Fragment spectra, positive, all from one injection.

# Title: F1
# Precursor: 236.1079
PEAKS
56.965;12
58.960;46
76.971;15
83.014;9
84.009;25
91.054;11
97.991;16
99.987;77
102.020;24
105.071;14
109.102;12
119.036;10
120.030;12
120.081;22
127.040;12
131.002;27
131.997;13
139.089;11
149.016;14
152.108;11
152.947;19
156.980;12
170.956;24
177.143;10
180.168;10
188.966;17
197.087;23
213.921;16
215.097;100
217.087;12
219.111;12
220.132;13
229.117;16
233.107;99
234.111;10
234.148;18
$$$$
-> By mass alone: 91.054 C7H7+. It comes off at 33.8 min.

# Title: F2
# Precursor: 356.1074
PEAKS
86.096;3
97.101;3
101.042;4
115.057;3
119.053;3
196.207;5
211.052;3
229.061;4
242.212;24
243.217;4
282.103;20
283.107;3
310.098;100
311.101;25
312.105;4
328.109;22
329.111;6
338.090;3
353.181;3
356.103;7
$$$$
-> Mass differences fit CO to 328.109, CH2O2 to 310.098, C2H2O3 to 282.103. It comes off at 34.0 min.

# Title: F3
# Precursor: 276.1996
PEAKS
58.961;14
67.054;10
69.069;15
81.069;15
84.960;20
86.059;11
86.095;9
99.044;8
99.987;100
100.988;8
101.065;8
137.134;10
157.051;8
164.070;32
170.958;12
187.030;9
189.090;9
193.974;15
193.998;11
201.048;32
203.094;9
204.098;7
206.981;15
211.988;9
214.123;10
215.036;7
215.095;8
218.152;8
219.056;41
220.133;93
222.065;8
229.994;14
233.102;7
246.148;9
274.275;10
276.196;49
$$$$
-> Ion formula probably C17H26NO2+. A better scan would help confirm this. Much of the strong signal is not assigned to this ion. It comes off at 34.2 min.

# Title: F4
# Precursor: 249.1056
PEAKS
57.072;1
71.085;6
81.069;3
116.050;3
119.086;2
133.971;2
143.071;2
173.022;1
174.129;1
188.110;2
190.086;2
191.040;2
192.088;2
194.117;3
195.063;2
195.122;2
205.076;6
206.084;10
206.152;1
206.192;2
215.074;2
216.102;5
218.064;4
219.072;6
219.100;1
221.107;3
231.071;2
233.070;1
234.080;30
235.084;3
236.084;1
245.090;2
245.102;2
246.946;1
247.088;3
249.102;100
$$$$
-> By mass alone: 116.050 C8H6N+, 81.069 C6H9+, 71.085 C5H11+. Formula candidates: C16H13N2O+ (50% of fragment height). It comes off at 34.1 min.

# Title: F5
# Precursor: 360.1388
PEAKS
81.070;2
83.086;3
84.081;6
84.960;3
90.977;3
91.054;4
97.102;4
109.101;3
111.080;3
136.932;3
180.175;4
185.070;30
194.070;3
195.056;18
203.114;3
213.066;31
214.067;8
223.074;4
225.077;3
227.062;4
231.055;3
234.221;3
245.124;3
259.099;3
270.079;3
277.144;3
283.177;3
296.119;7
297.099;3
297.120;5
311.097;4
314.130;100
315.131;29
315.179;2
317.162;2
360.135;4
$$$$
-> Tentatively O=C(NC(Cc1ccccc1)C(=O)O)c1nccc2c1[nH]c1ccccc12 (C21H17N3O3, [M+H]+). A better scan would help confirm this. It comes off at 34.2 min.
Peaks:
  360.135 C21H18N3O3+ precursor
  314.130 C20H16N3O+
  296.119 C20H14N3+
  213.066 C12H9N2O2+
  195.056 C12H7N2O+
  185.070 C11H9N2O+
  84.081 C5H10N+
Possible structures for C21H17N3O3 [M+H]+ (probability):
  O=C(NC(Cc1ccccc1)C(=O)O)c1nccc2c1[nH]c1ccccc12, p=0.69
  none of these, p=0.31

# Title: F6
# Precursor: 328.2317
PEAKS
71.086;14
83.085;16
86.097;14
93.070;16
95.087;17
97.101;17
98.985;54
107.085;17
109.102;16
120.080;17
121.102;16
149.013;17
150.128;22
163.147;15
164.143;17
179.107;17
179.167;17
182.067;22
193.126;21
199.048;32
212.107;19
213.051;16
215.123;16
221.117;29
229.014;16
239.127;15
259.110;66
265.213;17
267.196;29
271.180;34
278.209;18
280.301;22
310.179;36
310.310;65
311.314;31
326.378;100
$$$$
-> By mass alone: 164.143 C11H18N+, 150.128 C10H16N+, 109.102 C8H13+, 97.101 C7H13+, 93.070 C7H9+, 86.097 C5H12N+, 83.085 C6H11+, 71.086 C5H11+. It comes off at 34.2 min.

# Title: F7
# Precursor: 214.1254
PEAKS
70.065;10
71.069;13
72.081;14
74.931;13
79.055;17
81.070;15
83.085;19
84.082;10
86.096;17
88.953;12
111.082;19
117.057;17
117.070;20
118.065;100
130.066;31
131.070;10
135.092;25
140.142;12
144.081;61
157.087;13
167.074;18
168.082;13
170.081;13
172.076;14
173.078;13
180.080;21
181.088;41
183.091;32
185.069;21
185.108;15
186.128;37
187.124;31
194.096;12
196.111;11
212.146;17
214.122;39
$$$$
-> Ion formula probably C14H16NO+. It comes off at 33.7 min.
Peaks:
  214.122 C14H16NO+ precursor
  186.128 C13H16N+
  181.088 C13H11N+•
  180.080 C13H10N+
  172.076 C11H10NO+
  144.081 C10H10N+
  130.066 C9H8N+
  118.065 C8H8N+
  117.070 C9H9+
  117.057 C8H7N+•
  84.082 C5H10N+
  83.085 C6H11+
  81.070 C6H9+
  72.081 C4H10N+
  70.065 C4H8N+

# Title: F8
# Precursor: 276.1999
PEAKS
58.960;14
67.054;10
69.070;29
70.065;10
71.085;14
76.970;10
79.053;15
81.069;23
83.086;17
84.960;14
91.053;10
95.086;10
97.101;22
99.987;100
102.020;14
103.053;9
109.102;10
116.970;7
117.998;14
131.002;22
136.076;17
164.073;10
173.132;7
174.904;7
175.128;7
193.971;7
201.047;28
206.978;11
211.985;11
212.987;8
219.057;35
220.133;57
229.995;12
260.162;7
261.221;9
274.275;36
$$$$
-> By mass alone: 97.101 C7H13+, 83.086 C6H11+, 71.085 C5H11+, 70.065 C4H8N+, 69.070 C5H9+, 67.054 C5H7+. It comes off at 34.2 min.

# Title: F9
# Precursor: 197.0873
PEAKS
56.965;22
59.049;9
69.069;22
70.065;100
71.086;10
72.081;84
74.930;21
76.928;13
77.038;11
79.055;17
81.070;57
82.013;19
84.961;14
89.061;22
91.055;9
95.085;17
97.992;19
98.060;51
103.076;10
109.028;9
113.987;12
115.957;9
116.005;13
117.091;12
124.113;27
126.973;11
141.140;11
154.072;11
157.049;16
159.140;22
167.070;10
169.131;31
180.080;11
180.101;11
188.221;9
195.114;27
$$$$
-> By mass alone: 124.113 C8H14N+, 70.065 C4H8N+, 59.049 C3H7O+. Often a marker: 70.065 (proline immonium); isomers are possible. It comes off at 33.8 min.

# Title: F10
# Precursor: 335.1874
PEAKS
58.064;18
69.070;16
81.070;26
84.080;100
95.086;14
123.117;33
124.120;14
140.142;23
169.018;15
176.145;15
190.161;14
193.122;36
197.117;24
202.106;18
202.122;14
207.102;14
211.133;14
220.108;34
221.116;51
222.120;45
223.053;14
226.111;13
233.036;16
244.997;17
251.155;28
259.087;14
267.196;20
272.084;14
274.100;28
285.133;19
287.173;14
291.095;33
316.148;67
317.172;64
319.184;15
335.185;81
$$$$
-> By mass alone: 123.117 C9H15+, 95.086 C7H11+, 81.070 C6H9+, 69.070 C5H9+. It comes off at 34.1 min.

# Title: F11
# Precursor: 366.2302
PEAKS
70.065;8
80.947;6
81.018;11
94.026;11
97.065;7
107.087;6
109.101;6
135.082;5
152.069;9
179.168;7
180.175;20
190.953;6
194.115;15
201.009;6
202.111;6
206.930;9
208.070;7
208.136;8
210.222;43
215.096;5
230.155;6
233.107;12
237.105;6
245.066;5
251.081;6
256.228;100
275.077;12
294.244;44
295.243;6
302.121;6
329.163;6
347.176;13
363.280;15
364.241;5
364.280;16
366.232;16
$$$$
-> By mass alone: 109.101 C8H13+, 97.065 C6H9O+, 70.065 C4H8N+. Formula candidates: C20H32NO5+ (59% of fragment height). It comes off at 33.8 min.

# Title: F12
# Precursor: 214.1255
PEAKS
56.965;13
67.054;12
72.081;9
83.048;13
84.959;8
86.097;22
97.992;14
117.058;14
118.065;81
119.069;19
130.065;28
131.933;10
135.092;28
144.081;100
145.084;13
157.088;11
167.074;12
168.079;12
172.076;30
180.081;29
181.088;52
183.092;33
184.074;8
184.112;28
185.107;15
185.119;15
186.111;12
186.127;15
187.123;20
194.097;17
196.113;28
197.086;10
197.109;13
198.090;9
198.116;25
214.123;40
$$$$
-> Ion formula probably C14H16NO+. It comes off at 33.8 min.
Peaks:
  214.123 C14H16NO+ precursor
  196.113 C14H14N+
  185.119 C13H15N+•
  184.112 C13H14N+
  181.088 C13H11N+•
  180.081 C13H10N+
  172.076 C11H10NO+
  157.088 C11H11N+•
  144.081 C10H10N+
  130.065 C9H8N+
  118.065 C8H8N+
  117.058 C8H7N+•
  83.048 C5H7O+
  72.081 C4H10N+
  67.054 C5H7+

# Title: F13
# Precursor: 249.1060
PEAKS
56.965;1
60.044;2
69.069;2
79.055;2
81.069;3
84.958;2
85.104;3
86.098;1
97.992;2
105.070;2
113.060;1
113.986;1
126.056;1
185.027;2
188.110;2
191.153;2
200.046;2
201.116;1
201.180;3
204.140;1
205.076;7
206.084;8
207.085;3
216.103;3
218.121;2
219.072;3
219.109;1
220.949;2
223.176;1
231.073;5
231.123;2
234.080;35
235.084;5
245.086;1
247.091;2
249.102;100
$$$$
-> By mass alone: 105.070 C8H9+, 79.055 C6H7+, 60.044 C2H6NO+. It comes off at 34.1 min.

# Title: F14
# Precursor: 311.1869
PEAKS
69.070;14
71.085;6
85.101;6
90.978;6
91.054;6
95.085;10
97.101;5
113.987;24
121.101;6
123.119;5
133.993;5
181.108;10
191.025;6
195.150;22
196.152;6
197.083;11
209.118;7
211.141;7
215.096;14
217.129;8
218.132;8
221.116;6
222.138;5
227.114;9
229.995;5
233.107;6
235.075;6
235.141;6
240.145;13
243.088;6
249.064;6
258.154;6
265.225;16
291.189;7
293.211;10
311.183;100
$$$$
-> By mass alone: 121.101 C9H13+, 97.101 C7H13+, 91.054 C7H7+, 69.070 C5H9+. Often a marker: 91.054 (benzyl or tropylium); isomers are possible. It comes off at 33.7 min.

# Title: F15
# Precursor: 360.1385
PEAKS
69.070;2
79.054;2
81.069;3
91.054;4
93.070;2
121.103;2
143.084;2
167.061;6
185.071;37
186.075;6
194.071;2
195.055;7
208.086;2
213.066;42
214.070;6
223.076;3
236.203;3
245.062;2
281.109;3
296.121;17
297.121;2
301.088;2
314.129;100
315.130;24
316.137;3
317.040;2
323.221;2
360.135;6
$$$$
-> Likely O=C(NC(Cc1ccccc1)C(=O)O)c1nccc2c1[nH]c1ccccc12 (C21H17N3O3, [M+H]+). Likely class: Carboxylic acids and derivatives. It comes off at 34.2 min.
Peaks:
  360.135 C21H18N3O3+ precursor
  314.129 C20H16N3O+
  213.066 C12H9N2O2+
  195.055 C12H7N2O+ (*C(=O)c1nccc2c1[nH]c1ccccc12)
  185.071 C11H9N2O+
  167.061 C11H7N2+ (*c1nccc2c1[nH]c1ccccc12)
Possible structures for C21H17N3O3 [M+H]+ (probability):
  O=C(NC(Cc1ccccc1)C(=O)O)c1nccc2c1[nH]c1ccccc12, p=0.71
  none of these, p=0.29

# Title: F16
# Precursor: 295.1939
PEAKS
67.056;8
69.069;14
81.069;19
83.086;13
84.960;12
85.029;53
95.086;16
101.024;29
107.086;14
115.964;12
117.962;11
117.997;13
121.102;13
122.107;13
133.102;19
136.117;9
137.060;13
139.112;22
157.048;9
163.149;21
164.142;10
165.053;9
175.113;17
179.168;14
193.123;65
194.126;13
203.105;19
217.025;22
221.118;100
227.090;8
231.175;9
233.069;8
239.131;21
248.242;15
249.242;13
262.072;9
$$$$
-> Likely formula C17H26O4 ([M+H]+, ion C17H27O4+). It comes off at 34.0 min.
Peaks:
  231.175 C16H23O+
  221.118 C13H17O3+
  193.123 C12H17O2+
  163.149 C12H19+
  139.112 C9H15O+
  137.060 C8H9O2+
  133.102 C10H13+
  121.102 C9H13+
  107.086 C8H11+
  101.024 C4H5O3+
  95.086 C7H11+
  85.029 C4H5O2+
  83.086 C6H11+
  81.069 C6H9+
  69.069 C5H9+

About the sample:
Instrument: maXis
Preparation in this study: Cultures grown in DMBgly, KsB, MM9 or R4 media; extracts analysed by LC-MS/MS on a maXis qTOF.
Run details: medium: MM9; run type: medium control
Dataset: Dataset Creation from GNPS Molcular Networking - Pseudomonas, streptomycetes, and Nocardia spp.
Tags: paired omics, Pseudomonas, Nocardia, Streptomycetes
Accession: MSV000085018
